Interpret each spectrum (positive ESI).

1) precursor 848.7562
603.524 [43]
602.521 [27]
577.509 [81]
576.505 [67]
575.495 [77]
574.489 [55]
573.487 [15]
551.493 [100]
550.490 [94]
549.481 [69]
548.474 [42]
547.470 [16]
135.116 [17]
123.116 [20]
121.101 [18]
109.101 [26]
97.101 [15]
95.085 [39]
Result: Ion formula C53H100NO6+; adduct and structure open. The selected precursor is its M+2 isotope peak. Observed at 27.0 min.

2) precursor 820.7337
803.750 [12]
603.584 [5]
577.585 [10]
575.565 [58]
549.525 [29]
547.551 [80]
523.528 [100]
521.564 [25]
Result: Tentative composition C51H98NO6+. A better scan would help confirm this. Observed at 27.1 min.

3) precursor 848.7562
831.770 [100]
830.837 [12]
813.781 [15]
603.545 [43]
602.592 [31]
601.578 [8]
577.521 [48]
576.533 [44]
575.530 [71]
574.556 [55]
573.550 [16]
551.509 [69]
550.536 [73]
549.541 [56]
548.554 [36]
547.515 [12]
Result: Tentative composition C53H100NO6+. The selected precursor is its M+2 isotope peak. Observed at 27.0 min.

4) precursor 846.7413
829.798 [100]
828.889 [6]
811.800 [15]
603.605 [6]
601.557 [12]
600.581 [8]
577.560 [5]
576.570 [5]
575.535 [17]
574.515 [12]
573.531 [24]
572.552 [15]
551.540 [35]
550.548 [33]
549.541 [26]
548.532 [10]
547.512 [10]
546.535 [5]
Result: Ion formula C53H98NO6+; adduct and structure open. The selected precursor is its M+2 isotope peak. Observed at 26.7 min.

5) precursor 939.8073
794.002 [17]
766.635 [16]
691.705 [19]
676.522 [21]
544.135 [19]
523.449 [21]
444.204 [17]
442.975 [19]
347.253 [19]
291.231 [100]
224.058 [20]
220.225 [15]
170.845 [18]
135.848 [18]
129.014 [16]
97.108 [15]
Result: Tentative composition C59H107N2O6+. Another ion of the same compound would help confirm this. Observed at 27.2 min.

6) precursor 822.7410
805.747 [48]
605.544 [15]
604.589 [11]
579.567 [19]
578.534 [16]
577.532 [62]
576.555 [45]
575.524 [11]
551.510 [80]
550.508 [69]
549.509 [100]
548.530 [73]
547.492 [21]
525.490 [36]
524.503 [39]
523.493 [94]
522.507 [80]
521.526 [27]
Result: Ion formula C51H98NO6+; adduct and structure open. The selected precursor is its M+2 isotope peak. Observed at 27.0 min.

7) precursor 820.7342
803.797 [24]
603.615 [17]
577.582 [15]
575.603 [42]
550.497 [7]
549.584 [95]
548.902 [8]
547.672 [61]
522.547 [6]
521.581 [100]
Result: Ion formula C51H98NO6+; adduct and structure open. A better scan would help confirm this. Observed at 27.0 min.

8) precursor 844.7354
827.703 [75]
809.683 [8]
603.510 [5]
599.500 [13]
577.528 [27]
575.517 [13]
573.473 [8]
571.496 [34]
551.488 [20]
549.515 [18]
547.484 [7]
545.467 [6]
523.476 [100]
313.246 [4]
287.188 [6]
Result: Ion formula C53H98NO6+; adduct and structure open. A better scan would help confirm this. Observed at 26.9 min.

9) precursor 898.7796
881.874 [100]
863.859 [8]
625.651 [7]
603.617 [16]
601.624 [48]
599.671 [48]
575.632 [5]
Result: Tentative composition C57H104NO6+. A better scan would help confirm this. Observed at 27.2 min.

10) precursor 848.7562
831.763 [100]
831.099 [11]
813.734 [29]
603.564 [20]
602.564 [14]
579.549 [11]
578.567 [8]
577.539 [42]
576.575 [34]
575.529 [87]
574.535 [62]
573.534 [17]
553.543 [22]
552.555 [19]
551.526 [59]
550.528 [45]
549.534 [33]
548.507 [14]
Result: Tentative composition C53H100NO6+. The selected precursor is its M+2 isotope peak. Observed at 27.2 min.

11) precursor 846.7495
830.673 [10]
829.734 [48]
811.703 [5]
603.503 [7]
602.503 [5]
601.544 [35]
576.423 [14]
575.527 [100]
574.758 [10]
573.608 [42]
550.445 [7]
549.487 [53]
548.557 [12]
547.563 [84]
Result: Tentative composition C53H100NO6+. Observed at 27.0 min.

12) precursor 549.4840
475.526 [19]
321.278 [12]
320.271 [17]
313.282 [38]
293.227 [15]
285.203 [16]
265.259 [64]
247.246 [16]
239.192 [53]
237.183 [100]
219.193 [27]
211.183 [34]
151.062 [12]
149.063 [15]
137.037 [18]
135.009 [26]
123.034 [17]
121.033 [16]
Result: Tentative composition C35H65O4+. Observed at 27.1 min.

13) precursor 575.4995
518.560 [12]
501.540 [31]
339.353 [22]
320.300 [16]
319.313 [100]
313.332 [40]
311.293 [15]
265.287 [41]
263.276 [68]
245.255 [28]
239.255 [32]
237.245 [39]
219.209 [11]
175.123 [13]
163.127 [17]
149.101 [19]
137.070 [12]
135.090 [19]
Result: Ion formula C37H67O4+; adduct and structure open. A better scan would help confirm this. Observed at 27.1 min.

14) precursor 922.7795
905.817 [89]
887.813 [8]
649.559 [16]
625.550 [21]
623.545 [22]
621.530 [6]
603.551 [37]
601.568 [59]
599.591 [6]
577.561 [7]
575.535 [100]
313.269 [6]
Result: Tentative composition C59H104NO6+. Observed at 27.1 min.

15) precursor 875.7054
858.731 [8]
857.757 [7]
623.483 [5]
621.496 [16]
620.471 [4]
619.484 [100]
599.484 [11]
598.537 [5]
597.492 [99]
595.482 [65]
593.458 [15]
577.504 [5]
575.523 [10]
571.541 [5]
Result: Ion formula C55H96NaO6+; adduct and structure open. A better scan would help confirm this. Observed at 26.8 min.

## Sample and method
Acquired on: LTQ Velos ETD
Run type: pooled QC
Method: LC-MS/MS lipidomics positive mode
Study: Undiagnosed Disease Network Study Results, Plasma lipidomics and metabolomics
